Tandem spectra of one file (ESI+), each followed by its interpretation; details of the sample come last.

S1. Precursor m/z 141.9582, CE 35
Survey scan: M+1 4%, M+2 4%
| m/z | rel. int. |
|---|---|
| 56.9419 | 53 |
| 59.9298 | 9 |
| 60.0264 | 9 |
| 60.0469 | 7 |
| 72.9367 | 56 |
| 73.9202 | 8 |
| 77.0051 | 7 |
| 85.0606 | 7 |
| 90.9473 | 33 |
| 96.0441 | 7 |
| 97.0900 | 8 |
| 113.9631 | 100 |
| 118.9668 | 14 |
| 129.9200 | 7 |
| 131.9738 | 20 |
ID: Reads as inorganic or metal-containing ion. Retention time: 14.1 min.

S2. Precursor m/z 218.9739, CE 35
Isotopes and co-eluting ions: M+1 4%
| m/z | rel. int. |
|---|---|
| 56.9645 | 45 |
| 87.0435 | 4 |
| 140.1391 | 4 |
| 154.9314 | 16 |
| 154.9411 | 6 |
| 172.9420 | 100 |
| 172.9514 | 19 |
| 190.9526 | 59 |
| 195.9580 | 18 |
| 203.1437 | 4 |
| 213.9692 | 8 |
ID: Reads as inorganic or metal-containing ion. Retention time: 13.9 min.

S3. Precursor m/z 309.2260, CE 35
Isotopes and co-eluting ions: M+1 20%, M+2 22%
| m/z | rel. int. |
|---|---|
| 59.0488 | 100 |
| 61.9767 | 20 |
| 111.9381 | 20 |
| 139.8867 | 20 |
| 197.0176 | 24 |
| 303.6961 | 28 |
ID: Composition C15H33O6+; not identified further. A better scan would help confirm this. Much of the strong signal is not assigned to this ion. Retention time: 14.2 min.

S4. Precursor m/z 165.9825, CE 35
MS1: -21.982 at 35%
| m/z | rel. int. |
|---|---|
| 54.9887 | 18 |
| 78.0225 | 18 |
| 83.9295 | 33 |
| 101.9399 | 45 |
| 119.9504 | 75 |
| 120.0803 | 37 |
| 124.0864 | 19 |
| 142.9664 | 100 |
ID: Reads as inorganic or metal-containing ion. Retention time: 14.2 min.

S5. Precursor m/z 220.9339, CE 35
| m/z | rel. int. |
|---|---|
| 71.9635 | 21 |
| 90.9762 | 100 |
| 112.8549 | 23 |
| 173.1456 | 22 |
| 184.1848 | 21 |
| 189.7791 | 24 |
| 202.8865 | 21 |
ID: Reads as inorganic or metal-containing ion. Retention time: 14.1 min.

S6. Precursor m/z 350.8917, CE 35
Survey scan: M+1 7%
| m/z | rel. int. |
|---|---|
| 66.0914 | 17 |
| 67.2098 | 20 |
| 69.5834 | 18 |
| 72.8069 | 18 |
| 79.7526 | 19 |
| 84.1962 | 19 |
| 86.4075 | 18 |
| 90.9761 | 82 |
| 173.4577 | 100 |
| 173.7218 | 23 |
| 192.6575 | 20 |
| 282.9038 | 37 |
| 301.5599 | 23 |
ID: Reads as inorganic or metal-containing ion. A better scan would help confirm this. Retention time: 14.1 min.

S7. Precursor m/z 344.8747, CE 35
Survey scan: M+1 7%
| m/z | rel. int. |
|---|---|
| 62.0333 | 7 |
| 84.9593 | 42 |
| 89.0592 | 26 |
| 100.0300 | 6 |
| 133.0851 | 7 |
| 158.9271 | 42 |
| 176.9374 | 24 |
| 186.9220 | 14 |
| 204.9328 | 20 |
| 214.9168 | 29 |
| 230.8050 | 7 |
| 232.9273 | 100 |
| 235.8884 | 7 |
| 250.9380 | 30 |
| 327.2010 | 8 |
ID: Reads as inorganic or metal-containing ion. Retention time: 13.8 min.

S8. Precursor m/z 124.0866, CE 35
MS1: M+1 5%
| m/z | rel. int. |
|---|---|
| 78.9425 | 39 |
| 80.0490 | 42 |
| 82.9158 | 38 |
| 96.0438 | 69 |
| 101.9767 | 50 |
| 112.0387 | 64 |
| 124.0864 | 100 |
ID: Composition C6H10N3+; not identified further. A better scan would help confirm this. Retention time: 14.2 min.

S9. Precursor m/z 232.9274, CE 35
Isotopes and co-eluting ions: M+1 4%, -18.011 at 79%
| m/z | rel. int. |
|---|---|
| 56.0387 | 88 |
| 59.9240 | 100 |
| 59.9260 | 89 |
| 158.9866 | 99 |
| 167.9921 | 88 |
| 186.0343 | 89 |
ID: Ion formula probably C5H3ClNaO5S+. Another ion of the same compound would help confirm this. Much of the strong signal is not assigned to this ion. Retention time: 14.3 min.

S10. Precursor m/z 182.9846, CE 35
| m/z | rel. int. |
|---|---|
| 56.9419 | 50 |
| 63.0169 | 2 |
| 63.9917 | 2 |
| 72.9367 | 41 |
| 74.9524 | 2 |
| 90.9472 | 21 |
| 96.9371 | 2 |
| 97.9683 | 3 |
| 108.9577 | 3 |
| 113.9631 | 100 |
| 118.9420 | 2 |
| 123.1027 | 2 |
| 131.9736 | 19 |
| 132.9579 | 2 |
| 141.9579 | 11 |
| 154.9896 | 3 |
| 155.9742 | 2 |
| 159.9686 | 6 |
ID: Reads as inorganic or metal-containing ion. Retention time: 14.2 min.

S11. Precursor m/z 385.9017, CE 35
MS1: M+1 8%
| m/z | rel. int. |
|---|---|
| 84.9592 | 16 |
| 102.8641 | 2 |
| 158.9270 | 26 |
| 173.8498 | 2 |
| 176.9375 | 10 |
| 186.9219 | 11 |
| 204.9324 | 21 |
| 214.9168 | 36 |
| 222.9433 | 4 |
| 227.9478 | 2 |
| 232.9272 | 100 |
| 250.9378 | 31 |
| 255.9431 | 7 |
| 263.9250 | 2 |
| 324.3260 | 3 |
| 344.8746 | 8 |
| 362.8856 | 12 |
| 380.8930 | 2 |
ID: Reads as inorganic or metal-containing ion. Retention time: 13.8 min.

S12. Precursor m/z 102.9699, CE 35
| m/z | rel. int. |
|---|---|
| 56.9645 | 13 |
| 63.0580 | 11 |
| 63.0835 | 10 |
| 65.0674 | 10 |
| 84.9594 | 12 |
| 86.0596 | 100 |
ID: Precursor loses H2O to 84.9594, CH2O2 to 56.9645. No confident formula. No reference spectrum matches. Retention time: 14.1 min.

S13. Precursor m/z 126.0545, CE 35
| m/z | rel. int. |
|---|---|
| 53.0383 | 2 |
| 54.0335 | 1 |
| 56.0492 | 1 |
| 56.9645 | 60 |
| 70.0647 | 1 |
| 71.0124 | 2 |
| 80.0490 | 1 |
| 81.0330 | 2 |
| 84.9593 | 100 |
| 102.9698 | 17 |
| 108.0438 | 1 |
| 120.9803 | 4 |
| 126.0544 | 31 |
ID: Composition C6H8NO2+; not identified further. Much of the strong signal is not assigned to this ion. The spectrum may be mixed. Retention time: 13.7 min.

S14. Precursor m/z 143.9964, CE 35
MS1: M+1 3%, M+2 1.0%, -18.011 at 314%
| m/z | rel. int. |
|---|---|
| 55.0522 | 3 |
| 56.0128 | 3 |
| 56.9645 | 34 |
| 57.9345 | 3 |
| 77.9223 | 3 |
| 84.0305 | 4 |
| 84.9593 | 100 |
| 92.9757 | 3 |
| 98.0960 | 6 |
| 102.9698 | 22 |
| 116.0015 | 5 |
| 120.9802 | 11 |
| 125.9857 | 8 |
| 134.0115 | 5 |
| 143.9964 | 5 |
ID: Reads as inorganic or metal-containing ion. Retention time: 13.8 min.

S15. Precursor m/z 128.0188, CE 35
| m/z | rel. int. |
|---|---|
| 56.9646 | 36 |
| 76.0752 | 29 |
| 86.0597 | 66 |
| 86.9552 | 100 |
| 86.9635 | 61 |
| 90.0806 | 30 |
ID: Reads as inorganic or metal-containing ion. The spectrum may be mixed. Retention time: 14.2 min.

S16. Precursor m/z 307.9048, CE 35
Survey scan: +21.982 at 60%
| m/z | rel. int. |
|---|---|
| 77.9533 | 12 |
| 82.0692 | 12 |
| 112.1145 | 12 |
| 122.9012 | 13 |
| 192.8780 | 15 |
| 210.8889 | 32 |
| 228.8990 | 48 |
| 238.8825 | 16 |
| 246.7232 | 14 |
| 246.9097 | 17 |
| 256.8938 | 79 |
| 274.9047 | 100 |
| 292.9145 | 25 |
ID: Reads as inorganic or metal-containing ion. Retention time: 13.7 min.

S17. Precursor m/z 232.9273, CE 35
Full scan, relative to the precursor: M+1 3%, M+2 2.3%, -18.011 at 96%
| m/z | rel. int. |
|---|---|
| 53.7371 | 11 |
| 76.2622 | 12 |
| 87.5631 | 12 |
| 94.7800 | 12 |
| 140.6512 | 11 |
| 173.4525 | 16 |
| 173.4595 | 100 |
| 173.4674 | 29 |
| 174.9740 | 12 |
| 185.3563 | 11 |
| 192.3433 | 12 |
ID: Ion formula probably C4H3NaO6PS+. A better scan would help confirm this. Much of the strong signal is not assigned to this ion. Retention time: 13.7 min.

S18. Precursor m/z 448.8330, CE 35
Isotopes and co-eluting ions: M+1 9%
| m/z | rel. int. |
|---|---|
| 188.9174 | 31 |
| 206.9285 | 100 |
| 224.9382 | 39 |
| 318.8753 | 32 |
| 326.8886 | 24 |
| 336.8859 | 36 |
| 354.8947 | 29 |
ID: Reads as inorganic or metal-containing ion. Retention time: 13.9 min.

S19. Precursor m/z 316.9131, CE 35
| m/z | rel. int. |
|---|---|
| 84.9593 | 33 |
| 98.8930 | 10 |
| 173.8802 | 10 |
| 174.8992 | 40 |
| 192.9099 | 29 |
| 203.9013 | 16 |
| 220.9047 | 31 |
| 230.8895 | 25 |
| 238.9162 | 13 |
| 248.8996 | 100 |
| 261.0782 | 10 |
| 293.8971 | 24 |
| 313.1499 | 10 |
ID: Reads as inorganic or metal-containing ion. Retention time: 14.2 min.

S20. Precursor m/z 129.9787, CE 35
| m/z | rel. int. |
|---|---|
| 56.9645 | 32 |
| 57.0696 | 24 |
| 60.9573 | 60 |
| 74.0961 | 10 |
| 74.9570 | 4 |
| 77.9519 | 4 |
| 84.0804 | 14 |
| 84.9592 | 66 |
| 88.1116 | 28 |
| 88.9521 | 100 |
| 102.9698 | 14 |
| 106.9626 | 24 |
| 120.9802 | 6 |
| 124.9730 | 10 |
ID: Reads as inorganic or metal-containing ion. The spectrum may be mixed. Retention time: 13.8 min.

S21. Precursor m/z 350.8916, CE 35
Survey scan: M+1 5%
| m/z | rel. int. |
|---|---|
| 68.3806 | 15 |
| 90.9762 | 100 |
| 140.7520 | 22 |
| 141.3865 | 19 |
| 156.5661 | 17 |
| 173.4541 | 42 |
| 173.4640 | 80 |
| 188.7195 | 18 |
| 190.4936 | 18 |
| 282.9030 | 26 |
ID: Reads as inorganic or metal-containing ion. A better scan would help confirm this. Retention time: 14.0 min.

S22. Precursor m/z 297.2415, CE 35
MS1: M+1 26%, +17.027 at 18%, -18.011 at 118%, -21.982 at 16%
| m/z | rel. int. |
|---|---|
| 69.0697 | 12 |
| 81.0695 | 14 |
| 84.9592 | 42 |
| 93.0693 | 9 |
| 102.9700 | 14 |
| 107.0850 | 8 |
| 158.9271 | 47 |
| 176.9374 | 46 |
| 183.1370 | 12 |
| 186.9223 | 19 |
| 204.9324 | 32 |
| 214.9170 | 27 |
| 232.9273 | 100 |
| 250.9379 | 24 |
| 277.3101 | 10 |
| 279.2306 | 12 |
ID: Reads as inorganic or metal-containing ion. Retention time: 14.2 min.

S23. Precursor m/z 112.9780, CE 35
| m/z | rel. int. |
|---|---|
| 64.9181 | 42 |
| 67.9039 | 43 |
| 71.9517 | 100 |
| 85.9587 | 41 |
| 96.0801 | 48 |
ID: Reads as inorganic or metal-containing ion. Retention time: 13.8 min.

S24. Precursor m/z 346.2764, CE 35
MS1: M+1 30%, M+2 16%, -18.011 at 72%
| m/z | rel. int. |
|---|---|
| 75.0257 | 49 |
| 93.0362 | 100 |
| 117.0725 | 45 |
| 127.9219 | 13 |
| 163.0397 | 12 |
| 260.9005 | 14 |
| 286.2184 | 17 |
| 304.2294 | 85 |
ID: Precursor loses C3H6 to 304.2294. Tentative formulas, best first: C19H40NO2S+, score 0.32. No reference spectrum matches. Retention time: 14.1 min.

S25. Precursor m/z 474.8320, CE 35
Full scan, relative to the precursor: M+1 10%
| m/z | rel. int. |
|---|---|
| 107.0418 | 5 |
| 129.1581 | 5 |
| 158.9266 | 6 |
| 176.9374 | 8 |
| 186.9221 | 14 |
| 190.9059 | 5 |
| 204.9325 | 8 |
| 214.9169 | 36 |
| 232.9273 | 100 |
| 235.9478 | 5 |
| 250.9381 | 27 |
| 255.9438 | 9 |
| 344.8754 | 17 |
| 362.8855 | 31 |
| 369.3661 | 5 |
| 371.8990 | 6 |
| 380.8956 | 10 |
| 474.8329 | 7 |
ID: Reads as inorganic or metal-containing ion. Retention time: 13.8 min.

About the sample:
Instrument: Obitrap ID-X Tribrid
Sample metadata: method: HILIC, positive ESI, metabolomics; run type: pooled QC; material: Bone
Project: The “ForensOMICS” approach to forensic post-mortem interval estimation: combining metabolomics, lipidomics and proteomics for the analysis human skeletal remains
